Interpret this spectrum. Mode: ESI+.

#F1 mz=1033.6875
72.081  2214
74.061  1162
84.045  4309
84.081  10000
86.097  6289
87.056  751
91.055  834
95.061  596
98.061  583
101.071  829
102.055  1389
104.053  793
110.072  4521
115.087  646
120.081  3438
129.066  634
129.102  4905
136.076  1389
Fragments with one fitting formula: 86.097 C5H12N+, 84.081 C5H10N+, 84.045 C4H6NO+. No formula scored well. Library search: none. Elutes at 6.1 min.

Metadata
Organism: Golden Syrian hamster
Mass spectrometer: Q Exactive Plus
Treatment: no antibiotics
Health: infected with Leishmania donovani
Method: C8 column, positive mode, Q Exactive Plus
Material: gut
Title: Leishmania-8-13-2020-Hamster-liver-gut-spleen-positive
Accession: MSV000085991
